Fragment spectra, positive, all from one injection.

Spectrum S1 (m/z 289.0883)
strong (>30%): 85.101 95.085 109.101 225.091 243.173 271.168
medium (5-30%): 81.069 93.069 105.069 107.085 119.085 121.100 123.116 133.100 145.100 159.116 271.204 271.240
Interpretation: By mass alone: 159.116 C12H15+, 145.100 C11H13+, 133.100 C10H13+, 121.100 C9H13+, 119.085 C9H11+, 109.101 C8H13+, 107.085 C8H11+, 105.069 C8H9+, 95.085 C7H11+, 93.069 C7H9+, 85.101 C6H13+, 81.069 C6H9+. No confident formula. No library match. Retention time: 589 s.

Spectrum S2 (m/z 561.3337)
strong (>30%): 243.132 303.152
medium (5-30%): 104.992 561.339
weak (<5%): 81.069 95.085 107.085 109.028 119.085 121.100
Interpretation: Formula candidates: C27H49N2O10+ (90% of fragment height); C29H54O6PS+ (100% of fragment height). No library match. Retention time: 591 s.

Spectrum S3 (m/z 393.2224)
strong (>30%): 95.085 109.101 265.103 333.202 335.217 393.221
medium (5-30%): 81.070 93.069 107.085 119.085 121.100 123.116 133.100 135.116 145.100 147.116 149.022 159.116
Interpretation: Losses from the precursor: C2H4O2 to 333.202. By mass alone: 159.116 C12H15+, 147.116 C11H15+, 145.100 C11H13+, 135.116 C10H15+, 133.100 C10H13+, 123.116 C9H15+, 121.100 C9H13+, 119.085 C9H11+, 109.101 C8H13+, 107.085 C8H11+, 95.085 C7H11+, 93.069 C7H9+, 81.070 C6H9+. Formula candidates: C20H34NaO6+ (96% of fragment height). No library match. Retention time: 597 s.

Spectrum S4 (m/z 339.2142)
strong (>30%): 121.064 [C8H9O+] 209.116 [C12H17O3+ (C7H14O2 lost)] 237.111 [C13H17O4+ (C6H14O lost)]
medium (5-30%): 81.069 [C6H9+] 89.059 93.069 [C7H9+] 95.085 [C7H11+] 107.085 [C8H11+] 109.100 [C8H13+] 121.100 [C9H13+] 123.116 [C9H15+] 133.100 [C10H13+] 165.090 [C10H13O2+ (C9H18O3 lost)] 191.105 [C12H15O2+ (C7H16O3 lost)] 227.126 [C12H19O4+ (C7H12O lost)] 283.152 [C15H23O5+ (C4H8 lost)] 293.172 [C17H25O4+ (C2H6O lost)] 321.241
Interpretation: Likely formula C19H30O5 ([M+H]+, ion C19H31O5+). Retention time: 616 s.

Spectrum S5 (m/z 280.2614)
strong (>30%): 81.069 [C6H9+ (C12H25NO lost)] 83.085 [C6H11+ (C12H23NO lost)] 95.085 [C7H11+ (C11H23NO lost)] 97.101 [C7H13+ (C11H21NO lost)] 109.100 [C8H13+ (C10H21NO lost)] 123.116 [C9H15+ (C9H19NO lost)] 133.100 [C10H13+ (C8H21NO lost)] 149.022 150.026 245.225 [C18H29+ (H2O + NH3 lost)] 263.235 [C18H31O+ (NH3 lost)] 280.261 [precursor]
medium (5-30%): 93.069 [C7H9+ (C11H25NO lost)] 107.085 [C8H11+ (C10H23NO lost)] 119.085 [C9H11+ (C9H23NO lost)] 121.100 [C9H13+ (C9H21NO lost)] 147.116 [C11H15+ (C7H19NO lost)] 161.131
Interpretation: The ion is C18H34NO+. Class: Fatty Acyls. Retention time: 620 s.

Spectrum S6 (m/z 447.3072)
strong (>30%): 81.070 [C6H9+] 83.085 [C6H11+] 95.085 [C7H11+] 107.085 [C8H11+] 109.100 [C8H13+] 121.100 [C9H13+] 291.230 [C19H31O2+ (C8H12O3 lost)] 383.292 [C26H39O2+ (CH2O2 + H2O lost)] 411.284 429.294 447.310 [precursor]
medium (5-30%): 93.069 [C7H9+] 119.085 [C9H11+] 123.116 [C9H15+] 133.100 [C10H13+] 149.022 [C8H5O3+] 159.116 [C12H15+] 191.105 [C12H15O2+]
Interpretation: The ion is C27H43O5+. Class: Steroids and steroid derivatives. Retention time: 623 s.

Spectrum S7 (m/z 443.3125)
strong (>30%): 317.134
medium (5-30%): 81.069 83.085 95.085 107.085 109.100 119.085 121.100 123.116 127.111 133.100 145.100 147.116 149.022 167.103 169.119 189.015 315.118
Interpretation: Ion formula probably C28H43O4+. Retention time: 623 s.

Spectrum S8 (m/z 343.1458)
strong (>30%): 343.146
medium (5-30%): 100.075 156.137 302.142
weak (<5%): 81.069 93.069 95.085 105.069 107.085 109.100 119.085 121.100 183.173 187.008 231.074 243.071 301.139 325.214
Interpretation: By mass alone: 156.137 C9H18NO+, 121.100 C9H13+, 119.085 C9H11+, 109.100 C8H13+, 107.085 C8H11+, 105.069 C8H9+, 100.075 C5H10NO+, 95.085 C7H11+, 93.069 C7H9+, 81.069 C6H9+. No confident formula. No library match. Retention time: 631 s.

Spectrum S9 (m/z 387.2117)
strong (>30%): 387.211 [precursor]
medium (5-30%): 81.070 [C6H9+] 83.085 [C6H11+] 93.069 [C7H9+] 95.085 [C7H11+] 105.069 [C8H9+] 107.085 [C8H11+] 109.100 [C8H13+] 119.085 [C9H11+] 121.100 [C9H13+] 123.116 [C9H15+] 133.101 [C10H13+] 135.116 [C10H15+] 145.100 [C11H13+] 147.116 [C11H15+] 162.976 275.089 328.079
Interpretation: Ion formula probably C21H32NaO5+. This ion alone may not settle the call. Retention time: 638 s.

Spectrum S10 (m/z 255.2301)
strong (>30%): 81.069 [C6H9+ (C10H22O2 lost)] 83.085 [C6H11+ (C10H20O2 lost)] 95.085 [C7H11+ (C9H20O2 lost)] 97.101 [C7H13+ (C9H18O2 lost)] 121.100 [C9H13+ (C7H18O2 lost)] 135.116 [C10H15+ (C6H16O2 lost)] 147.116 149.131 173.131 185.131 219.209 [C16H27+ (2 H2O lost)]
medium (5-30%): 85.101 [C6H13+ (C10H18O2 lost)] 107.085 [C8H11+ (C8H20O2 lost)] 109.100 [C8H13+ (C8H18O2 lost)] 111.116 [C8H15+ (C8H16O2 lost)] 131.085 163.147 237.220 [C16H29O+ (H2O lost)]
Interpretation: The ion is C16H31O2+. Retention time: 642 s.

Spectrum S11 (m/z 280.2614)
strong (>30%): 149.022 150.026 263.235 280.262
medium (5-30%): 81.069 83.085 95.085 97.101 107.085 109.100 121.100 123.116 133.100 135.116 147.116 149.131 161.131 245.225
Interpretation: Ion formula probably C18H34NO+. Retention time: 646 s.

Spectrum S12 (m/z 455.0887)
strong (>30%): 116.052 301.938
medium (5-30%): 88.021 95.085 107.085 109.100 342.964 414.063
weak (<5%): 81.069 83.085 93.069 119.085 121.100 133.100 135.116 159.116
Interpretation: By mass alone: 109.100 C8H13+, 107.085 C8H11+, 95.085 C7H11+. Formula candidates: C17H24N2NaO7S2+ (100% of fragment height). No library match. Retention time: 661 s.

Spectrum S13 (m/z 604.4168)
strong (>30%): 87.044 [C4H7O2+] 177.126 [C12H17O+] 207.100 [C12H15O3+] 263.162 [C16H23O3+]
medium (5-30%): 121.064 [C8H9O+] 163.074 [C10H11O2+] 219.137 [C14H19O2+]
weak (<5%): 145.100 [C11H13+]
Interpretation: Likely formula C35H54O7 ([M+NH4]+, ion C35H58NO7+). Retention time: 664 s.

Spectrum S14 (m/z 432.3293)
strong (>30%): 95.085 [C7H11+] 245.225 263.235 355.282 [C21H39O4+ (C2H7NO2 lost)]
medium (5-30%): 81.069 [C6H9+] 83.085 [C6H11+] 97.101 [C7H13+] 107.085 [C8H11+] 109.101 [C8H13+] 111.116 [C8H15+] 119.085 [C9H11+] 121.100 [C9H13+] 123.116 [C9H15+] 133.100 [C10H13+] 147.116 [C11H15+] 149.131 [C11H17+] 161.132 [C12H17+] 299.257 [C18H35O3+ (C5H11NO3 lost)]
Interpretation: [M+NH4]+ of C23H42O6; a weak lead is methyl 9,10-diacetyloxyoctadecanoate, CCCCCCCCC(OC(C)=O)C(CCCCCCCC(=O)OC)OC(C)=O or something close to it. Class: Fatty Acyls. Retention time: 670 s.
Chance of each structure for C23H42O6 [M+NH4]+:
- methyl 9,10-diacetyloxyoctadecanoate, CCCCCCCCC(OC(C)=O)C(CCCCCCCC(=O)OC)OC(C)=O 0.37
- methyl 9,13-diacetyloxyoctadecanoate, CCCCCC(CCCC(CCCCCCCC(=O)OC)OC(C)=O)OC(C)=O 0.04
- other 0.59

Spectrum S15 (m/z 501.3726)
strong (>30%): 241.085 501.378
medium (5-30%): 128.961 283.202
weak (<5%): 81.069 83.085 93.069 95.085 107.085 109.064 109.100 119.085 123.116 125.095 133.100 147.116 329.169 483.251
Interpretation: By mass alone: 133.100 C10H13+, 123.116 C9H15+, 109.100 C8H13+, 107.085 C8H11+, 95.085 C7H11+, 93.069 C7H9+, 81.069 C6H9+. No confident formula. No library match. Retention time: 671 s.

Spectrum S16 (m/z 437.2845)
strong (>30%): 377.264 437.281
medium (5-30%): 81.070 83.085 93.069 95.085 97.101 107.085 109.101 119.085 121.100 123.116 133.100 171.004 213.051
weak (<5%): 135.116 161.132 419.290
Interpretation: Losses from the precursor: C2H4O2 to 377.264. By mass alone: 161.132 C12H17+, 135.116 C10H15+, 133.100 C10H13+, 123.116 C9H15+, 121.100 C9H13+, 119.085 C9H11+, 109.101 C8H13+, 107.085 C8H11+, 97.101 C7H13+, 95.085 C7H11+, 93.069 C7H9+, 83.085 C6H11+, 81.070 C6H9+. Formula candidates: C23H42NaO6+ (96% of fragment height). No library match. Retention time: 671 s.

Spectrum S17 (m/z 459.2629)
strong (>30%): 291.076 [C15H16O4P+ (C12H24 lost)] 347.139 [C19H24O4P+ (C8H16 lost)] 403.201 [C23H32O4P+ (C4H8 lost)]
Interpretation: Ion formula probably C27H40O4P+. Retention time: 675 s.

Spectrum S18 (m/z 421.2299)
strong (>30%): 146.981 [C2H5NaO4P+] 321.142 [C12H27NaO6P+ (C6H12O lost)] 421.230 [precursor]
medium (5-30%): 95.085 [C7H11+] 109.101 [C8H13+] 203.043 [C6H13NaO4P+] 221.054 [C6H15NaO5P+]
weak (<5%): 81.070 [C6H9+] 83.085 [C6H11+] 97.101 [C7H13+] 105.069 [C8H9+] 107.085 [C8H11+] 121.100 [C9H13+] 135.116 [C10H15+] 149.022 173.095 [C12H13O+] 235.166 403.298
Interpretation: Tentatively Tri(butoxyethyl)phosphate, CCCCOCCOP(=O)(OCCOCCCC)OCCOCCCC (C18H39O7P, [M+Na]+). Class: Organic phosphoric acids and derivatives. Retention time: 676 s.
Chance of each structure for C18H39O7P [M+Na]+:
- Tri(butoxyethyl)phosphate, CCCCOCCOP(=O)(OCCOCCCC)OCCOCCCC 0.61
- tris(6-hydroxyhexyl) phosphate, O=P(OCCCCCCO)(OCCCCCCO)OCCCCCCO 0.10
- tris[2-(2-methylpropoxy)ethyl] phosphate, CC(C)COCCOP(=O)(OCCOCC(C)C)OCCOCC(C)C 0.04
- other 0.25

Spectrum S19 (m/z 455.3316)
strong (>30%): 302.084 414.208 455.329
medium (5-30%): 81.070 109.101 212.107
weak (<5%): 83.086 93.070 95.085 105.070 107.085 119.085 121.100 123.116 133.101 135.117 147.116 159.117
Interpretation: By mass alone: 109.101 C8H13+, 81.070 C6H9+. No confident formula. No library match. Retention time: 678 s.

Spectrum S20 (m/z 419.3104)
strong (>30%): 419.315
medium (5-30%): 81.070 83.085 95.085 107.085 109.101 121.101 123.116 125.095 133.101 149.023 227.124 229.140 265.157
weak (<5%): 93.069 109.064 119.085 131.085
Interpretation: By mass alone: 133.101 C10H13+, 131.085 C10H11+, 125.095 C8H13O+, 123.116 C9H15+, 121.101 C9H13+, 119.085 C9H11+, 109.101 C8H13+, 109.064 C7H9O+, 107.085 C8H11+, 95.085 C7H11+, 93.069 C7H9+, 83.085 C6H11+, 81.070 C6H9+. Formula candidates: C24H44NaO4+ (90% of fragment height). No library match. Retention time: 686 s.

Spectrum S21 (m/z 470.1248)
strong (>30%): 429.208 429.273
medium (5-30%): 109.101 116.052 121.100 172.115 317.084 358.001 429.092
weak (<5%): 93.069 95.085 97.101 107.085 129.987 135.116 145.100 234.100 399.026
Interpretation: By mass alone: 121.100 C9H13+, 109.101 C8H13+. No confident formula. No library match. Retention time: 690 s.

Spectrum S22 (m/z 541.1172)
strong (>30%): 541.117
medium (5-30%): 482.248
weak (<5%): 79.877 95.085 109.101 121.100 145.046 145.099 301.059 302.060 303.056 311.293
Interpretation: By mass alone: 121.100 C9H13+, 109.101 C8H13+, 95.085 C7H11+. No confident formula. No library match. Retention time: 703 s.

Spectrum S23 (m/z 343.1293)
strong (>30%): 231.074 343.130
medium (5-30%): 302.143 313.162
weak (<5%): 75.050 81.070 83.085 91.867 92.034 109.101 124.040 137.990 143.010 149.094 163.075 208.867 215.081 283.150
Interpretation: By mass alone: 109.101 C8H13+, 83.085 C6H11+. No confident formula. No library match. Retention time: 713 s.

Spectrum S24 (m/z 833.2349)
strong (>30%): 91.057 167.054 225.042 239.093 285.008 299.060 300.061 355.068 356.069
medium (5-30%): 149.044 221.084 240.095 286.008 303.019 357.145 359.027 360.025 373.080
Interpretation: Likely siloxane background ion. Retention time: 725 s.

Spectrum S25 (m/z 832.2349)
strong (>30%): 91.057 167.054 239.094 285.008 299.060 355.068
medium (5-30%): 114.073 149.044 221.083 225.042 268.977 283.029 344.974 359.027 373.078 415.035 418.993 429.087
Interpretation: Likely siloxane background ion. Retention time: 737 s.

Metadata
Source given for the study: environmental samples
Acquired on: Q Exactive
Preparation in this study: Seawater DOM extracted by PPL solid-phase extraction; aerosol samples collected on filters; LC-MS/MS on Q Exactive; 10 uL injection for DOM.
Setting: BEAST 2018 mesocosm experiment
Material: sea spray aerosol
Time: time point A
Bloom: 2
Title: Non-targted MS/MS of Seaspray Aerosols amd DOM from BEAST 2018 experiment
